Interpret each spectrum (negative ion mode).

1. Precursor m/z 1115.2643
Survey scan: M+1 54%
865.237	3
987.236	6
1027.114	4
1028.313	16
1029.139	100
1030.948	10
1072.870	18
Tentative composition C54H51O26-. This ion alone may not settle the call. Some main peaks are unassigned, so the spectrum may be mixed. RT = 60.3 min CE 35.

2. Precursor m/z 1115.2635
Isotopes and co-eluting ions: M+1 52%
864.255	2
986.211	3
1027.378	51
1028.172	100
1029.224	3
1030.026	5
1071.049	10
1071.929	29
Tentative composition C54H51O26-. This ion alone may not settle the call. Some main peaks are unassigned, so the spectrum may be mixed. RT = 60.4 min CE 35.

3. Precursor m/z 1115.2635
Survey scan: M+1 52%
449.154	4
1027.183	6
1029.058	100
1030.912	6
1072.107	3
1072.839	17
Tentative composition C54H51O26-. This ion alone may not settle the call. Some main peaks are unassigned, so the spectrum may be mixed. RT = 60.4 min CE 35.

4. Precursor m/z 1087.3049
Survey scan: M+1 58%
325.132	6
427.163	7 C20H27O10-
469.169	27
617.101	17 C24H25O19-
635.169	9
717.271	84 C43H41O10-
761.052	100 C31H21O23-
778.679	6
779.335	21
821.027	8
922.672	13
923.350	36
943.050	29
999.032	6
1025.375	8
1042.859	6
1068.422	11
1069.231	25
Tentative composition C54H55O24-. A better scan would help confirm this. (p = 0.76). RT = 60.4 min CE 35.

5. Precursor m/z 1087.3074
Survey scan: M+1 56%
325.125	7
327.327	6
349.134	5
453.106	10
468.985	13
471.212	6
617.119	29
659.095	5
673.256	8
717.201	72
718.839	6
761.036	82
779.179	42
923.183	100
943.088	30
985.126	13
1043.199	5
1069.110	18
Tentative composition C54H55O24-. A better scan would help confirm this. RT = 60.5 min CE 35.

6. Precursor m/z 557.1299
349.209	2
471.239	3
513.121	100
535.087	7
Tentative composition C27H25O13-. A better scan would help confirm this. Some main peaks are unassigned, so the spectrum may be mixed. RT = 60.6 min CE 35.

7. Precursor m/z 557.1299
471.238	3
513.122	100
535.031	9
Tentative composition C27H25O13-. A better scan would help confirm this. Some main peaks are unassigned, so the spectrum may be mixed. RT = 60.6 min CE 35.

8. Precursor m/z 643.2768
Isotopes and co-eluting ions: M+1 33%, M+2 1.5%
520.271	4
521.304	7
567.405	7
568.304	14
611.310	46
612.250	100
Tentative composition C35H39N4O8-. A better scan would help confirm this. RT = 60.6 min CE 35.

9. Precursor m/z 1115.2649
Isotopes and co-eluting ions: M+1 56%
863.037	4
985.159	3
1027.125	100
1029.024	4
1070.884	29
Tentative composition C54H51O26-. This ion alone may not settle the call. Some main peaks are unassigned, so the spectrum may be mixed. RT = 60.7 min CE 35.

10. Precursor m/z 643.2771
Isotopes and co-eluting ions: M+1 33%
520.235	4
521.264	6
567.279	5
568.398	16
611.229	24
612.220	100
Tentative composition C35H39N4O8-. RT = 60.7 min CE 35.

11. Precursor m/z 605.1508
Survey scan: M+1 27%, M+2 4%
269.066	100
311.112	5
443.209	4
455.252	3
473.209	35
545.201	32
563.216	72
Ion formula C28H29O15-; adduct and structure open. A better scan would help confirm this. Some main peaks are unassigned, so the spectrum may be mixed. RT = 60.8 min CE 35.

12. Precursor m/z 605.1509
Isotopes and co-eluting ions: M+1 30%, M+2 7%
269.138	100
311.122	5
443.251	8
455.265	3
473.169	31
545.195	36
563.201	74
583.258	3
Ion formula C28H29O15-; adduct and structure open. A better scan would help confirm this. Some main peaks are unassigned, so the spectrum may be mixed. RT = 60.8 min CE 35.

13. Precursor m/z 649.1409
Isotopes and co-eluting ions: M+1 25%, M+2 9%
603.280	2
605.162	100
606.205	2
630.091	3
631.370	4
Candidate ion formulas, none certain: C21H35N2O17P2- (49% of fragment height). RT = 61.0 min CE 35.

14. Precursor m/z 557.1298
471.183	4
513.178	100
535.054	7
Tentative composition C27H25O13-. A better scan would help confirm this. Some main peaks are unassigned, so the spectrum may be mixed. RT = 61.0 min CE 35.

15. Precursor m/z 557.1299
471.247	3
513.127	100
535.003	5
Tentative composition C27H25O13-. A better scan would help confirm this. Some main peaks are unassigned, so the spectrum may be mixed. RT = 61.1 min CE 35.

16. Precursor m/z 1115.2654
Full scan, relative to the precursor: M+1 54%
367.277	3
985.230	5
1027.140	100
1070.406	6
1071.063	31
Tentative composition C54H51O26-. This ion alone may not settle the call. Some main peaks are unassigned, so the spectrum may be mixed. RT = 61.1 min CE 35.

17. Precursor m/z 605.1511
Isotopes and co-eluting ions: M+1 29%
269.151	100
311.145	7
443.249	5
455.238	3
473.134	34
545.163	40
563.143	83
Tentative composition C28H29O15-. A better scan would help confirm this. RT = 61.2 min CE 35.

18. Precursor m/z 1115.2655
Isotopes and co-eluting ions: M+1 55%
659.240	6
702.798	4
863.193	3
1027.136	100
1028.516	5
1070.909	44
Tentative composition C54H51O26-. This ion alone may not settle the call. Some main peaks are unassigned, so the spectrum may be mixed. RT = 61.2 min CE 35.

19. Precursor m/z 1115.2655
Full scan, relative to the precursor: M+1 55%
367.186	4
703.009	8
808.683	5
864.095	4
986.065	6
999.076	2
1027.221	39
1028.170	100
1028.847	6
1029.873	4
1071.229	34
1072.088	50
Tentative composition C54H51O26-. This ion alone may not settle the call. Some main peaks are unassigned, so the spectrum may be mixed. RT = 61.2 min CE 35.

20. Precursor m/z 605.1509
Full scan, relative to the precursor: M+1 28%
269.052	100 C8H13O10-
311.211	3
443.143	7
455.228	3
473.147	34 C24H25O10- loss of C4H4O5
545.209	39
563.156	73
Tentative composition C28H29O15-. (p = 0.86). RT = 61.2 min CE 35.

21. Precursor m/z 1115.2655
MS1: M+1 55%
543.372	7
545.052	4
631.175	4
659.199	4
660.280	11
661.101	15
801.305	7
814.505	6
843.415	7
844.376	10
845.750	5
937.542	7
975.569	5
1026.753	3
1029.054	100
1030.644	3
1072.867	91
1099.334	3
Tentative composition C54H51O26-. This ion alone may not settle the call. Some main peaks are unassigned, so the spectrum may be mixed. RT = 61.2 min CE 35.

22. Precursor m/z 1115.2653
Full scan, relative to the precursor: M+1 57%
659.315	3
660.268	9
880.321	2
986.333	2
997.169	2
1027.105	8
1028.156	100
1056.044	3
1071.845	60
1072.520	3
Tentative composition C54H51O26-. This ion alone may not settle the call. RT = 61.3 min CE 35.

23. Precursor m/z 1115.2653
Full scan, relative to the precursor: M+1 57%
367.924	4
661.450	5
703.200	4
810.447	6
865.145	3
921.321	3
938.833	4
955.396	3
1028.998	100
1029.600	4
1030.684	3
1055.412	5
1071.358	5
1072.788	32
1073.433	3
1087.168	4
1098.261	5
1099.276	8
Tentative composition C54H51O26-. This ion alone may not settle the call. Some main peaks are unassigned, so the spectrum may be mixed. RT = 61.3 min CE 35.

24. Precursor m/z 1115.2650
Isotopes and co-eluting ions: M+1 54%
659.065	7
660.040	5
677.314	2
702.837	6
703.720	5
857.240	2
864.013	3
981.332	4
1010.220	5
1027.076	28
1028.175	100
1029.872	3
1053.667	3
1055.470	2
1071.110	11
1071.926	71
Tentative composition C54H51O26-. This ion alone may not settle the call. Some main peaks are unassigned, so the spectrum may be mixed. RT = 61.3 min CE 35.

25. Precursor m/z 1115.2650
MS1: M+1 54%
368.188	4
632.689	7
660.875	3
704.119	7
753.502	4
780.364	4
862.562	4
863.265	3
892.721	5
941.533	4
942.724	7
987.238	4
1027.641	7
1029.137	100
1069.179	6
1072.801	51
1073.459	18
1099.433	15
Tentative composition C54H51O26-. This ion alone may not settle the call. Some main peaks are unassigned, so the spectrum may be mixed. RT = 61.3 min CE 35.

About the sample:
Listed for the study as a whole: Petroselinum crispum, blank sample
Mass spectrometer: LTQ-FT (Thermo Fisher Scientific)
This injection: cultivar: Paramount; treatment: greenhouse grown, 34S labeled; organism: Petroselinum crispum; tissue: shoot
Data set: LC-MS analysis of parsley
Repository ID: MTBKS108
